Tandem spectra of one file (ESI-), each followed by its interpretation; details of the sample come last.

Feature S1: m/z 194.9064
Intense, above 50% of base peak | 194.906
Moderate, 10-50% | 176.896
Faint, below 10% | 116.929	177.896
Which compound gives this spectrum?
Likely inorganic or metal-containing ion. Retention 5.1 min. CE 30.

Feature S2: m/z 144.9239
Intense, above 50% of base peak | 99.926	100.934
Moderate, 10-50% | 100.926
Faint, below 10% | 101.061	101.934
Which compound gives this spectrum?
Likely inorganic or metal-containing ion. Retention 5.1 min. CE 30.

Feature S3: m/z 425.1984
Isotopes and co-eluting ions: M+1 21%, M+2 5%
Intense, above 50% of base peak | 267.140 [C18H19O2-]
Moderate, 10-50% | 268.146	280.148 [C19H20O2-•]	425.199 [C25H29O6- precursor]
Faint, below 10% | 225.093 [C15H13O2-]	323.168	337.220 [C23H29O2- loss of C2O4]
What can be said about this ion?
Best ion formula, uncertain: C25H29O6-. Retention 5.1 min. CE 30.

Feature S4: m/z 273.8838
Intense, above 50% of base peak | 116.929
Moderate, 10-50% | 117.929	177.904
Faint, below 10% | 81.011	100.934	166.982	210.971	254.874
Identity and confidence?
Likely inorganic or metal-containing ion. The spectrum may be mixed. Retention 5.1 min. CE 30.

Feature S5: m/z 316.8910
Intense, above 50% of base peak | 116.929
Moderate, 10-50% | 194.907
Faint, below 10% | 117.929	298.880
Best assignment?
Likely inorganic or metal-containing ion. Retention 5.1 min. CE 30.

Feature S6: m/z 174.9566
Intense, above 50% of base peak | 146.962 [H5O5P2- loss of CO]
Moderate, 10-50% | 44.998 [CHO2-]	130.060
Faint, below 10% | 44.073	60.916
Best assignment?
Best ion formula, uncertain: CH5O6P2-. Retention 5.1 min. CE 30.
Ranked candidates for CH6O6P2 [M-H]-: Medronic acid, O=P(O)(O)CP(=O)(O)O (0.43); other (0.57)

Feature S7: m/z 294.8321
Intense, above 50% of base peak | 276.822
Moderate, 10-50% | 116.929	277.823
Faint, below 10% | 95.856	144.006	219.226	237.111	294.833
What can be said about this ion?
Likely inorganic or metal-containing ion. Retention 5.1 min. CE 30.

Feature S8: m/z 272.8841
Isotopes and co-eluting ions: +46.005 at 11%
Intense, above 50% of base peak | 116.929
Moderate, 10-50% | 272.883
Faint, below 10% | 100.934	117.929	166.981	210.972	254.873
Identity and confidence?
Likely inorganic or metal-containing ion. Retention 5.1 min. CE 30.

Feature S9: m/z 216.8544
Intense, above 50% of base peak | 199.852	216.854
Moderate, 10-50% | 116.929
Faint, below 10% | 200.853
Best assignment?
Likely inorganic or metal-containing ion. Retention 5.1 min. CE 30.

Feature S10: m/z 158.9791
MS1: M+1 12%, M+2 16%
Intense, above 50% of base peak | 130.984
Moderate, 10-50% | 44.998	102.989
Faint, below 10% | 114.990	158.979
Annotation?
Probably not a sample metabolite as such: magnesium adduct ion, MgC3H3O6-. Retention 5.1 min. CE 30.

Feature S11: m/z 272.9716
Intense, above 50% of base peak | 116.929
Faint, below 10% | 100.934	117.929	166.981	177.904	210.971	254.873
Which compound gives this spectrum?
Likely inorganic or metal-containing ion. The spectrum may be mixed. Retention 5.1 min. CE 30.

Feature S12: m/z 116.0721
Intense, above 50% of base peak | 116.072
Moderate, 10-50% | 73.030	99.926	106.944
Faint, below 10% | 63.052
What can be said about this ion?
Likely formula C5H11NO2 ([M-H]-, ion C5H10NO2-). The spectrum may be mixed. Retention 5.1 min. CE 30.

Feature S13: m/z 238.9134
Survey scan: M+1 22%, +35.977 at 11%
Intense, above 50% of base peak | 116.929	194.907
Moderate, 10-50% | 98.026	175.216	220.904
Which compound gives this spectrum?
Likely inorganic or metal-containing ion. Retention 5.0 min. CE 30.

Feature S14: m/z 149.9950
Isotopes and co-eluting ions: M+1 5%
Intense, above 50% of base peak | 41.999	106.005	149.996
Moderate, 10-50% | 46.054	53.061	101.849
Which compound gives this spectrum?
Likely formula C5HN3O3 ([M-H]-, ion C5N3O3-). Retention 5.1 min. CE 30.

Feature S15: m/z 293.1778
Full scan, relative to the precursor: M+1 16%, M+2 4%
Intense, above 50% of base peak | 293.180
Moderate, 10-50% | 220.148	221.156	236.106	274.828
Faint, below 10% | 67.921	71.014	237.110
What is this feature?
Formula candidates: C17H25O4- (76% of fragment height). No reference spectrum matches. Retention 5.0 min. CE 30.

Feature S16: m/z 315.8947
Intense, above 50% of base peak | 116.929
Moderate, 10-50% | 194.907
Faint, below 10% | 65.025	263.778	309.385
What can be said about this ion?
Likely inorganic or metal-containing ion. Retention 5.1 min. CE 30.

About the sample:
Instrument: Thermo Orbitrap Exploris 120
Study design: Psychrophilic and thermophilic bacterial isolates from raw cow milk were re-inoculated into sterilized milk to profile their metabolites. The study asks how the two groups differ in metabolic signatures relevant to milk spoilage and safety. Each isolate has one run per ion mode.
Sample: group: thermophile; treatment: thermophilic isolate inoculated, 55 C for 48 hours; strain: isolate FR1; method: negative ion mode; material: sterilized milk culture
Title: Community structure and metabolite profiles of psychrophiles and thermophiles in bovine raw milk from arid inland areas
